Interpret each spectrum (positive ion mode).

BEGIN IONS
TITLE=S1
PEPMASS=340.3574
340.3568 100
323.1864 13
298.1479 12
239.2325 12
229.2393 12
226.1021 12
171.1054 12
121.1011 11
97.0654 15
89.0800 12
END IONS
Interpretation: Tentative composition C22H46NO+. Eluted at 10.9 min.

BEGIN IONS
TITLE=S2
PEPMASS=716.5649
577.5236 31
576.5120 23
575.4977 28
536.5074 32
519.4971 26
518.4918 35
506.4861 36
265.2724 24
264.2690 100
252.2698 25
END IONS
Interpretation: Ion C40H78NO9+, likely [M+H]+ of C40H77NO9; structure open. Eluted at 10.9 min.
Peaks:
  252.2698 C17H34N+
  264.2690 C18H34N+
  506.4861 C37H62+•
  518.4918 C34H64NO2+
  576.5120 C37H68O4+•

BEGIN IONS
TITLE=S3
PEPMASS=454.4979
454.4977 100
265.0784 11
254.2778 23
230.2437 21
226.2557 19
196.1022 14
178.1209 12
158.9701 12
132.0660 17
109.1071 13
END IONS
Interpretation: Tentative composition C30H64NO+. A better scan would help confirm this. Some main peaks are unassigned, so the spectrum may be mixed. Eluted at 11.0 min.

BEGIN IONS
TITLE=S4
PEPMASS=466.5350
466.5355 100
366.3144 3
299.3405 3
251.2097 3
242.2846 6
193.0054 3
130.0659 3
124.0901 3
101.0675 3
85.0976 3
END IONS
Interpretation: Tentative composition C32H68N+. Eluted at 11.1 min.

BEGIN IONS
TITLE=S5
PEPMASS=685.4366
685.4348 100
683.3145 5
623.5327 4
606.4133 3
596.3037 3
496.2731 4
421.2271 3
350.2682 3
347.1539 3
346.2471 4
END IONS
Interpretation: Ion formula C42H63NaO4P+; adduct and structure open. Another ion of the same compound would help confirm this. Eluted at 11.4 min.

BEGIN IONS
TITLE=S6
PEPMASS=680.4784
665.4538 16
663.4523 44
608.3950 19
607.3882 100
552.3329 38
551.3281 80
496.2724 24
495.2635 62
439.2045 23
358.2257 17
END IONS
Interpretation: Likely Tris(2,4-di-tert-butylphenyl)phosphate, CC(C)(C)c1ccc(OP(=O)(Oc2ccc(C(C)(C)C)cc2C(C)(C)C)Oc2ccc(C(C)(C)C)cc2C(C)(C)C)c(C(C)(C)C)c1 (C42H63O4P, [M+NH4]+). Eluted at 11.4 min.
Ranked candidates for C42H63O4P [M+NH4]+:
  0.80 Tris(2,4-di-tert-butylphenyl)phosphate, CC(C)(C)c1ccc(OP(=O)(Oc2ccc(C(C)(C)C)cc2C(C)(C)C)Oc2ccc(C(C)(C)C)cc2C(C)(C)C)c(C(C)(C)C)c1
  0.20 none of these
Peaks:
  439.2045 C26H32O4P+
  495.2635 C30H40O4P+
  496.2724 C30H41O4P+•
  551.3281 C34H48O4P+
  607.3882 C38H56O4P+ (C4H11N lost)
  608.3950 C38H57O4P+•
  663.4523 C42H64O4P+ (NH3 lost)
  665.4538 C41H64NO4P+•

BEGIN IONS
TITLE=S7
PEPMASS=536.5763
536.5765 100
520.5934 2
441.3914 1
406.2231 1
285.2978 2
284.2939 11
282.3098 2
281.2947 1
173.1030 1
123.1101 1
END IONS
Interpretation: Tentative composition C36H74NO+. Eluted at 11.7 min.

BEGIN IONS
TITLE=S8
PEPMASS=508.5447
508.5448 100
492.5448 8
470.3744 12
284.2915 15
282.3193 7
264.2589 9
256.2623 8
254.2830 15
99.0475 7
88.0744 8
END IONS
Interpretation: Tentative composition C34H70NO+. Eluted at 11.7 min.

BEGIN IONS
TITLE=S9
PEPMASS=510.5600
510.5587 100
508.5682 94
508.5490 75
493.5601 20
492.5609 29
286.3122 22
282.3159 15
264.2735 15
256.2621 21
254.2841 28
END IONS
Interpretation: Ion formula C34H72NO+; adduct and structure open. A better scan would help confirm this. Some main peaks are unassigned, so the spectrum may be mixed. Eluted at 11.8 min.

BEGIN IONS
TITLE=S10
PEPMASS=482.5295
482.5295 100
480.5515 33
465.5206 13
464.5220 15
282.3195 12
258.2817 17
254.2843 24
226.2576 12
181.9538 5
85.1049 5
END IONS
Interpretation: Ion formula C32H68NO+; adduct and structure open. A better scan would help confirm this. Eluted at 11.8 min.

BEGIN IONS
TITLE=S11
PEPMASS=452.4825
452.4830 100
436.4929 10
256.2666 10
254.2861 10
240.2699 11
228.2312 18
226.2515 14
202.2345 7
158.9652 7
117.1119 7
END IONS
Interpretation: Tentative composition C30H62NO+. Eluted at 12.0 min.

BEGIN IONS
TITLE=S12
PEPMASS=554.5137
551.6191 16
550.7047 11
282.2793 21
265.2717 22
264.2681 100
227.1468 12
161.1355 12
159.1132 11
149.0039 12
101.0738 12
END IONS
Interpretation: Probably Cer 34:1;O3, C34H67NO4, as [M+H]+. Some main peaks are unassigned, so the spectrum may be mixed. Eluted at 12.2 min.

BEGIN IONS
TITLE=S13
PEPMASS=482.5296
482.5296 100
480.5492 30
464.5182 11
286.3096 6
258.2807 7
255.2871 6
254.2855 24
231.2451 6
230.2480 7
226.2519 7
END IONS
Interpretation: Ion formula C32H68NO+; adduct and structure open. A better scan would help confirm this. Eluted at 12.3 min.

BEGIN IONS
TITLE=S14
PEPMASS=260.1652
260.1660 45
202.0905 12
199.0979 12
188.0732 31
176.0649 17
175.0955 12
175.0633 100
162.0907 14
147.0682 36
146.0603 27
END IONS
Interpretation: [M+H]+ of C16H21NO2; a weak lead is 2-heptyl-3-hydroxy-4(1H)-Quinolone, CCCCCCCc1nc2ccccc2c(O)c1O or something close to it. Class: Quinolines and derivatives. Eluted at 12.4 min.
Ranked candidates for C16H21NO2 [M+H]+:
  0.40 2-heptyl-3-hydroxy-4(1H)-Quinolone, CCCCCCCc1nc2ccccc2c(O)c1O
  0.60 none of these
Peaks:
  146.0603 C9H8NO+
  147.0682 C9H9NO+•
  162.0907 C10H12NO+ (C6H10O lost)
  175.0633 C10H9NO2+•
  199.0979 C13H13NO+•
  260.1660 C16H22NO2+ precursor

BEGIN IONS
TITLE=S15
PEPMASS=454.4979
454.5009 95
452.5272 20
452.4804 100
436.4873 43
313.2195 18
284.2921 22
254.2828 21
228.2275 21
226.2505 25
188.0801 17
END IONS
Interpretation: Tentative composition C30H64NO+. Some main peaks are unassigned, so the spectrum may be mixed. Eluted at 12.4 min.

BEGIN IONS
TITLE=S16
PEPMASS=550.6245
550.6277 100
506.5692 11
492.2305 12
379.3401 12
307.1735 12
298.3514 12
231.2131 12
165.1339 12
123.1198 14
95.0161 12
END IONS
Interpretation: Tentative composition C38H80N+. A better scan would help confirm this. Eluted at 12.5 min.

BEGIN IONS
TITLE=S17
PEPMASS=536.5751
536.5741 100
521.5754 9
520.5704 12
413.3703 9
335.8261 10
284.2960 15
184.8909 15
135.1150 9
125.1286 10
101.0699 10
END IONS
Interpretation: Tentative composition C36H74NO+. A better scan would help confirm this. Eluted at 12.8 min.

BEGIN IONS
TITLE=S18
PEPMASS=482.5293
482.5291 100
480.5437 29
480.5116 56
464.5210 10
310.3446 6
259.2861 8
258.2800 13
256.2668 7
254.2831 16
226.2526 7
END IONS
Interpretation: Ion formula C32H68NO+; adduct and structure open. A better scan would help confirm this. Eluted at 12.8 min.

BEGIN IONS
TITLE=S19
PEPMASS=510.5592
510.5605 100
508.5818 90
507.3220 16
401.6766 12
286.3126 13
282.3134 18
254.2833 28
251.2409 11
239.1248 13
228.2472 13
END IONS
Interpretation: Tentative composition C34H72NO+. A better scan would help confirm this. Eluted at 12.9 min.

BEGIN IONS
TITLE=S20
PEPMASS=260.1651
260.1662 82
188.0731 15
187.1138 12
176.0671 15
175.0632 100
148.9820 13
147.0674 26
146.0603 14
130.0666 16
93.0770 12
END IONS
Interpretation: [M+H]+ of C16H21NO2; a weak lead is 2-heptyl-3-hydroxy-4(1H)-Quinolone, CCCCCCCc1nc2ccccc2c(O)c1O or something close to it. Eluted at 12.9 min.
Ranked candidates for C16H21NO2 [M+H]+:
  0.43 2-heptyl-3-hydroxy-4(1H)-Quinolone, CCCCCCCc1nc2ccccc2c(O)c1O
  0.57 none of these
Peaks:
  146.0603 C9H8NO+
  147.0674 C9H9NO+•
  175.0632 C10H9NO2+•
  260.1662 C16H22NO2+ precursor

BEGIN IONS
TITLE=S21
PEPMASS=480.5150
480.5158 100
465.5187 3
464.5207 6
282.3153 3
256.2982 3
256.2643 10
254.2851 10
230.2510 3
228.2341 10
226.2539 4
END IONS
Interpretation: Tentative composition C32H66NO+. Eluted at 12.9 min.

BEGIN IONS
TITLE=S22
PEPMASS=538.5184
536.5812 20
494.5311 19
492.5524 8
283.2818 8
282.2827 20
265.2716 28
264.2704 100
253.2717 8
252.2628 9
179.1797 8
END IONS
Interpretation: Ion formula C34H68NO3+; adduct and structure open. Eluted at 13.0 min.

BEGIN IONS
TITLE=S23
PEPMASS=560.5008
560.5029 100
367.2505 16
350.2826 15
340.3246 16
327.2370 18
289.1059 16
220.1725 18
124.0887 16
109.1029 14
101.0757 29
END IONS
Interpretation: Ion formula C34H67NNaO3+; adduct and structure open. Another ion of the same compound would help confirm this. Some main peaks are unassigned, so the spectrum may be mixed. Eluted at 13.1 min.

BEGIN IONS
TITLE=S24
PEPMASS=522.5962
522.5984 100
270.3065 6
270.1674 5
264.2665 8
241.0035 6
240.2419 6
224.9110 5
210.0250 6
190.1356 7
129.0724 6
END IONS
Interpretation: Tentative composition C36H76N+. Eluted at 13.3 min.

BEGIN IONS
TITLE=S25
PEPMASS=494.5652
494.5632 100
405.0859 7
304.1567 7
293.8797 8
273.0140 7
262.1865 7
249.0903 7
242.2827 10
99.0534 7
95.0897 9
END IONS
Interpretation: Tentative composition C34H72N+. Eluted at 13.3 min.

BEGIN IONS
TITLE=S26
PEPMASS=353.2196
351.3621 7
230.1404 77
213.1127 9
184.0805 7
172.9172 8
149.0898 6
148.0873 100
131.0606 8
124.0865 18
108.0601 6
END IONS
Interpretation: Tentative composition C18H25N8+. Eluted at 13.3 min.
Peaks:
  124.0865 C6H10N3+
  131.0606 C8H7N2+
  148.0873 C8H10N3+
  213.1127 C12H13N4+
  230.1404 C12H16N5+

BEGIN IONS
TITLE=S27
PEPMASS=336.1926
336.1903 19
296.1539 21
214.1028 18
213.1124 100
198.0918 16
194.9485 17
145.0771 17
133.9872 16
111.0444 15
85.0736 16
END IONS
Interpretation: Tentative composition C18H22N7+. A better scan would help confirm this. Some main peaks are unassigned, so the spectrum may be mixed. Eluted at 13.3 min.

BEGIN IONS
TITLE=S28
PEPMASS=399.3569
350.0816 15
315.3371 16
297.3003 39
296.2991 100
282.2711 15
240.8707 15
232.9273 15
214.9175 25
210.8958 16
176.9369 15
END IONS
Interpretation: Tentative composition C23H47N2O3+. Some main peaks are unassigned, so the spectrum may be mixed. Eluted at 13.5 min.

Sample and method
Organism: Pseudomonas aeruginosa
Acquired on: maXis
Run details: treatment: no bicarbonate (control); strain: PACF08
Data set: Bicarbonate and Pseudomonas 3D
Accession: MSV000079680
